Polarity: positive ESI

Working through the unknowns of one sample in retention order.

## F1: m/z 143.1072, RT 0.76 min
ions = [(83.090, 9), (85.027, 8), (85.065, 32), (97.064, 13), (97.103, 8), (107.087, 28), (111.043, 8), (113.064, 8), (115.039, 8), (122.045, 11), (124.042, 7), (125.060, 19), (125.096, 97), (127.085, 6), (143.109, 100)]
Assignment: Neutral losses: H2O to 125.096, 2 H2O to 107.087. Ranked ion formulas (unconfirmed): C8H15O2+, score 0.84. Top candidate: [M+H]+ of C8H14O2. Assuming C8H15O2+: peaks explained: 125.096 C8H13O+, 97.064 C6H9O+, 85.065 C5H9O+, 85.027 C4H5O2+. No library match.

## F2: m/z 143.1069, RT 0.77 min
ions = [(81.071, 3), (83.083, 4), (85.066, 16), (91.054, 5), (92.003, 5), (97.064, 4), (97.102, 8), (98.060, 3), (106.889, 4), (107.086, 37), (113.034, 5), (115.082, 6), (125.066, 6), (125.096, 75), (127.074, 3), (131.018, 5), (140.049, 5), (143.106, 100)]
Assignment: Ion C8H15O2+, likely [M+H]+ of C8H14O2; structure open. A better scan would help confirm this. Confidence 0.74.
Peaks:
  m/z 81.071 C6H9+
  m/z 85.066 C5H9O+
  m/z 91.054 C7H7+
  m/z 97.064 C6H9O+
  m/z 97.102 C7H13+
  m/z 107.086 C8H11+
  m/z 125.096 C8H13O+
  m/z 143.106 precursor

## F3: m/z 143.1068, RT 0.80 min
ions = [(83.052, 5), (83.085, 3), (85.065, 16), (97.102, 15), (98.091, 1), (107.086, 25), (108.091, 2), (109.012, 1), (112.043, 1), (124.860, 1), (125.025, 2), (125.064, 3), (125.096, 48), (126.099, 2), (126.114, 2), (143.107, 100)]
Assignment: Ion C8H15O2+, likely [M+H]+ of C8H14O2; structure open. A better scan would help confirm this. Confidence 0.92.
Candidates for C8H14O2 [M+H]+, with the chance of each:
  gamma-Octanolactone, CCCCC1CCC(=O)O1 (0.09)
  3,6-Octanedione, CCC(=O)CCC(=O)CC (0.04)
  6-methylheptane-2,5-dione, CC(=O)CCC(=O)C(C)C (0.03)
  3-methylheptane-2,6-dione, CC(=O)CCC(C)C(C)=O (0.03)
  2,5-Octanedione, CCCC(=O)CCC(C)=O (0.03)
  something else (0.78)
Peaks:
  m/z 83.085 C6H11+
  m/z 85.065 C5H9O+
  m/z 107.086 C8H11+
  m/z 125.096 C8H13O+
  m/z 143.107 precursor

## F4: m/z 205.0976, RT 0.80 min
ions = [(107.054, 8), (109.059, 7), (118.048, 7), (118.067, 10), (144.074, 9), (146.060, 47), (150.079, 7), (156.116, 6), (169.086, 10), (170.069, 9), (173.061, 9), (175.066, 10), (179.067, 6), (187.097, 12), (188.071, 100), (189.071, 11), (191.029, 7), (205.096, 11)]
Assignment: Ion C11H13N2O2+, likely [M+H]+ of C11H12N2O2; structure open. Confidence 0.87.
Candidates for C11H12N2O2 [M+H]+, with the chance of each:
  2-(1H-indol-3-ylmethylamino)acetic acid, O=C(O)CNCc1c[nH]c2ccccc12 (0.13)
  Tryptophan, NC(Cc1c[nH]c2ccccc12)C(=O)O (0.10)
  something else (0.77)
Peaks:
  m/z 146.060 C9H8NO+
  m/z 188.071 C11H10NO2+
  m/z 205.096 precursor

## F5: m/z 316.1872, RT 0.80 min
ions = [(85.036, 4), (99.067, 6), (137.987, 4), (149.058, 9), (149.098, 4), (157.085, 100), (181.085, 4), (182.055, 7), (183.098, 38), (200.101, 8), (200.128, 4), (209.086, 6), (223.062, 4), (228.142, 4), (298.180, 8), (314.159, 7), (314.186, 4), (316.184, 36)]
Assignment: Ranked ion formulas (unconfirmed): C14H26N3O5+, score 0.13. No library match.

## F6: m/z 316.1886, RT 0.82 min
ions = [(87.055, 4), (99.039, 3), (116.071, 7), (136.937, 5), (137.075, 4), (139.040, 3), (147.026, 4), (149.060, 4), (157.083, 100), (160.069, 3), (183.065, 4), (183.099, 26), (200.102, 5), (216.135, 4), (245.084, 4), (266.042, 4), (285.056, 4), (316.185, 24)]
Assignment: Ion formula probably C17H27NNaO3+. Confidence 0.68.
Peaks:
  m/z 116.071 C5H10NO2+
  m/z 157.083 C6H14NaO3+
  m/z 183.099 C8H16NaO3+
  m/z 316.185 precursor

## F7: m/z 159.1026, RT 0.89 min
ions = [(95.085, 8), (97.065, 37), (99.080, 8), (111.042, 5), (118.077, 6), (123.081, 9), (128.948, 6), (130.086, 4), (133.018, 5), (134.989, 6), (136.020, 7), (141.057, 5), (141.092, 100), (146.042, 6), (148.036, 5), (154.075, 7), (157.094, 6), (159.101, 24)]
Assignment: Neutral losses: H2O to 141.092. Low-mass fragments fit 97.065 C6H9O+, 95.085 C7H11+. Formula: undetermined. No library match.

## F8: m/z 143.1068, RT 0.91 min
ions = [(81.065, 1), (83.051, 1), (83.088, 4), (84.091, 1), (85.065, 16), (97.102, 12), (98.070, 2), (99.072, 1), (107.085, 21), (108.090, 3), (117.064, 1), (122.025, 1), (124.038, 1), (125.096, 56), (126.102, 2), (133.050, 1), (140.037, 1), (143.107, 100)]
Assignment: Ion C8H15O2+, likely [M+H]+ of C8H14O2; structure open. Confidence 0.78.
Peaks:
  m/z 85.065 C5H9O+
  m/z 97.102 C7H13+
  m/z 107.085 C8H11+
  m/z 125.096 C8H13O+
  m/z 143.107 precursor

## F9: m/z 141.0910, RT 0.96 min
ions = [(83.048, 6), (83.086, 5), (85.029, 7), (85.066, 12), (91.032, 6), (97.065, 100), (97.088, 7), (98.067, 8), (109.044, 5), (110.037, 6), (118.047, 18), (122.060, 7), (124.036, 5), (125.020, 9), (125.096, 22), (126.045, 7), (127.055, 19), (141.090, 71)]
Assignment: Ion formula C8H13O2+; adduct and structure open. A better scan would help confirm this. Confidence 0.97.
Peaks:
  m/z 83.048 C5H7O+
  m/z 83.086 C6H11+
  m/z 85.029 C4H5O2+
  m/z 97.065 C6H9O+
  m/z 141.090 precursor

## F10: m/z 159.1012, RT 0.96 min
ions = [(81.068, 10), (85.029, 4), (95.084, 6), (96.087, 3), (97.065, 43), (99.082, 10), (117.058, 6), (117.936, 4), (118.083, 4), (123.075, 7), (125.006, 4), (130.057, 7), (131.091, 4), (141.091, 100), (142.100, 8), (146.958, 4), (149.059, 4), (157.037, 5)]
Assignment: Ion C8H15O3+, likely [M+H]+ of C8H14O3; structure open. A better scan would help confirm this. Confidence 0.81.
Peaks:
  m/z 97.065 C6H9O+
  m/z 141.091 C8H13O2+

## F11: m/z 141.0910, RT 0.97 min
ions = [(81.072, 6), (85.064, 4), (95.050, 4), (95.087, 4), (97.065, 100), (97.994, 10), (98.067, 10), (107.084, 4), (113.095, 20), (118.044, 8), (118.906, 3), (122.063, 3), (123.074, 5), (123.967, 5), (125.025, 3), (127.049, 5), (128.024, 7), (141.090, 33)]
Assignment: Ion formula C8H13O2+; adduct and structure open. A better scan would help confirm this. Confidence 0.97.
Peaks:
  m/z 95.050 C6H7O+
  m/z 97.065 C6H9O+
  m/z 141.090 precursor

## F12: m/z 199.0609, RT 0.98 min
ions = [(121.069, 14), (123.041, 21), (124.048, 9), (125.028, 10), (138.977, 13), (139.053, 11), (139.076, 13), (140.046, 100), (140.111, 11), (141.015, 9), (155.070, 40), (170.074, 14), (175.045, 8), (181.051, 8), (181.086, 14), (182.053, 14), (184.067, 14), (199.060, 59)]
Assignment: Tentatively Syringic acid, COc1cc(C(=O)O)cc(OC)c1O (C9H10O5, [M+H]+). Class: Benzene and substituted derivatives. Confidence 0.58.
Candidates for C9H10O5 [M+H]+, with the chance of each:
  Syringic acid, COc1cc(C(=O)O)cc(OC)c1O (0.58)
  3-Hydroxy-4,5-dimethoxybenzoic acid, COc1cc(C(=O)O)cc(O)c1OC (0.19)
  something else (0.23)
Peaks:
  m/z 140.046 C7H8O3+•
  m/z 155.070 C8H11O3+
  m/z 199.060 precursor

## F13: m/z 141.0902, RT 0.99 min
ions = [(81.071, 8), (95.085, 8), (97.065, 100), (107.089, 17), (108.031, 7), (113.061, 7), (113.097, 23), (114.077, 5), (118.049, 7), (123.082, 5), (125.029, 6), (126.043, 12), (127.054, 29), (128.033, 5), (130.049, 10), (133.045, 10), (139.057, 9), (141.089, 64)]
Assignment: Low-mass fragments fit 97.065 C6H9O+, 95.085 C7H11+. Formula: undetermined. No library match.

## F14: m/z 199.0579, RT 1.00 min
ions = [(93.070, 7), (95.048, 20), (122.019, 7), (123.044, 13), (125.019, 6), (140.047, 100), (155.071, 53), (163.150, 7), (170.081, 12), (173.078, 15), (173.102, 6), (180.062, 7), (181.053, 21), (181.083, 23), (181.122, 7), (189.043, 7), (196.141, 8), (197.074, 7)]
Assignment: Likely Syringic acid, COc1cc(C(=O)O)cc(OC)c1O or a close isomer (C9H10O5, [M+H]+). Confidence 0.70.
Candidates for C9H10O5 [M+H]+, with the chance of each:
  Syringic acid, COc1cc(C(=O)O)cc(OC)c1O (0.20)
  3-Hydroxy-4,5-dimethoxybenzoic acid, COc1cc(C(=O)O)cc(O)c1OC (0.12)
  something else (0.68)
Peaks:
  m/z 93.070 C7H9+
  m/z 123.044 C7H7O2+
  m/z 140.047 C7H8O3+•
  m/z 155.071 C8H11O3+

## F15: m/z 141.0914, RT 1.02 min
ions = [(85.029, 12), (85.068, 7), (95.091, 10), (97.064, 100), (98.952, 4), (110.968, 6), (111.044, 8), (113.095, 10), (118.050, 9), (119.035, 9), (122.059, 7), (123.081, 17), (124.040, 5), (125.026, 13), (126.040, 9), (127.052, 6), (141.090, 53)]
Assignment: Ion formula C8H13O2+; adduct and structure open. A better scan would help confirm this. Confidence 0.95.
Candidates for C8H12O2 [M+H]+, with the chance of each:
  Dimedone, CC1(C)CC(=O)CC(=O)C1 (0.13)
  something else (0.87)
Peaks:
  m/z 85.029 C4H5O2+
  m/z 97.064 C6H9O+
  m/z 111.044 C6H7O2+
  m/z 123.081 C8H11O+
  m/z 141.090 precursor

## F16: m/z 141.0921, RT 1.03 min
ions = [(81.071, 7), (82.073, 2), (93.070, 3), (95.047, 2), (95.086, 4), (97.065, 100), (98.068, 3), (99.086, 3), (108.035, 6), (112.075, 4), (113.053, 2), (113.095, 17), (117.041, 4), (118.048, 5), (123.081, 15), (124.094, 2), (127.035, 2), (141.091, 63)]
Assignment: Neutral losses: H2O to 123.081. Low-mass fragments fit 123.081 C8H11O+, 97.065 C6H9O+. Formula: undetermined. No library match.

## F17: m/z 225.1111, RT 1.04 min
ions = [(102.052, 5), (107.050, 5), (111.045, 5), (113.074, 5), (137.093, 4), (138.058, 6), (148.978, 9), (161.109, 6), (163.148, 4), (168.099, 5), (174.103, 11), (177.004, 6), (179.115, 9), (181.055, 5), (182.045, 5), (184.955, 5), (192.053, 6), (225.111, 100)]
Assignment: Ion formula probably C12H17O4+. A better scan would help confirm this.

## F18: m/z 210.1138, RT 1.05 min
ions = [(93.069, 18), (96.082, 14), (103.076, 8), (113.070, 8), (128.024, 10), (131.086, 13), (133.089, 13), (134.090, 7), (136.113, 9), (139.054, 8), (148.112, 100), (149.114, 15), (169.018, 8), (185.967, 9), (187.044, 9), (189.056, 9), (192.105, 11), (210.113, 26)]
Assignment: Low-mass fragments fit 148.112 C10H14N+, 136.113 C9H14N+, 93.069 C7H9+. Formula: undetermined. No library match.

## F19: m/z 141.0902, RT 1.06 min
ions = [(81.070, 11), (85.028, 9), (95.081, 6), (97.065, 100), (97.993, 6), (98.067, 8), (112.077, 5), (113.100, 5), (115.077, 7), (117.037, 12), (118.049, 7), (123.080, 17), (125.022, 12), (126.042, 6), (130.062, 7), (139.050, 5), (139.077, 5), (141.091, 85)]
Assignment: Ion formula C8H13O2+; adduct and structure open. A better scan would help confirm this. Confidence 0.92.
Peaks:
  m/z 81.070 C6H9+
  m/z 85.028 C4H5O2+
  m/z 97.065 C6H9O+
  m/z 123.080 C8H11O+
  m/z 141.091 precursor

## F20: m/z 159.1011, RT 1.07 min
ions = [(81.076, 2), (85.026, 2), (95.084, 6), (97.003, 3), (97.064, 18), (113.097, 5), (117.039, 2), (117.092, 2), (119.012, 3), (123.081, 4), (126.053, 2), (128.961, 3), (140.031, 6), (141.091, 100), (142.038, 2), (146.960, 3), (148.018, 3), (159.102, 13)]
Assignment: Ion C8H15O3+, likely [M+H]+ of C8H14O3; structure open. A better scan would help confirm this. Confidence 0.91.
Peaks:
  m/z 97.064 C6H9O+
  m/z 123.081 C8H11O+
  m/z 141.091 C8H13O2+
  m/z 159.102 precursor

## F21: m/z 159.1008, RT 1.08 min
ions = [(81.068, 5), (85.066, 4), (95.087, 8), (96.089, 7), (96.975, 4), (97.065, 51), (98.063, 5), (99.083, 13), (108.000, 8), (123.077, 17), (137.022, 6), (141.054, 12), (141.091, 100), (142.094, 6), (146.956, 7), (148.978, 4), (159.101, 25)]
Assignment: Ion C8H15O3+, likely [M+H]+ of C8H14O3; structure open. A better scan would help confirm this. Confidence 0.80.
Peaks:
  m/z 97.065 C6H9O+
  m/z 141.091 C8H13O2+
  m/z 159.101 precursor

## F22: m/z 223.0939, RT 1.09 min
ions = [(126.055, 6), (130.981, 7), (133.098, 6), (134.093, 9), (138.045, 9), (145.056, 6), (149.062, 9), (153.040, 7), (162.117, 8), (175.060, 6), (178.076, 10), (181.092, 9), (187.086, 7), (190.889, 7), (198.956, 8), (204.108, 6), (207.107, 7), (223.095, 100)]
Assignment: Ion formula probably C10H16NaO4+. A better scan would help confirm this.

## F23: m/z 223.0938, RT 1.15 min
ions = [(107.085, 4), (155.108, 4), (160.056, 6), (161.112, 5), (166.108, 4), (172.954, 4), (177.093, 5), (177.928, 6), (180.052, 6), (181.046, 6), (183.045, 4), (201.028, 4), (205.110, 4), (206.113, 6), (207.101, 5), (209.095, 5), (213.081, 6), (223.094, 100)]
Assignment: Ion formula probably C10H16NaO4+. A better scan would help confirm this.

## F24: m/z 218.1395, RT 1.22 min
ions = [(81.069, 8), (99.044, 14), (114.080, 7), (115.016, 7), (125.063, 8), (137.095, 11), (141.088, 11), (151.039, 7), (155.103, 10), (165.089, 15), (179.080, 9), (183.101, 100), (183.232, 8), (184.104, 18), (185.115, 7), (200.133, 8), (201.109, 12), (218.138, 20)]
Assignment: Ion C10H20NO4+, likely [M+NH4]+ of C10H16O4; structure open. A better scan would help confirm this. Confidence 0.86.
Candidates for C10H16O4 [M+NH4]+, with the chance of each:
  6,9-dioxo-decanoic acid, CC(=O)CCC(=O)CCCCC(=O)O (0.05)
  2-[1-(carboxymethyl)cyclohexyl]acetic acid, O=C(O)CC1(CC(=O)O)CCCCC1 (0.03)
  CC12CCC3(C)C(C)(OOC3(C)O1)O2 (0.03)
  something else (0.89)
Peaks:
  m/z 99.044 C5H7O2+
  m/z 137.095 C9H13O+
  m/z 183.101 C10H15O3+
  m/z 218.138 precursor

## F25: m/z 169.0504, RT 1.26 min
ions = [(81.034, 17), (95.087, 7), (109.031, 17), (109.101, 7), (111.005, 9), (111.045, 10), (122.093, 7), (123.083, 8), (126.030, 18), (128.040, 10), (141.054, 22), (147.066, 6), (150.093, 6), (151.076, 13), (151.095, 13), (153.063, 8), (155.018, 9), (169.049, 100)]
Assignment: Ion formula probably C8H9O4+. A better scan would help confirm this.
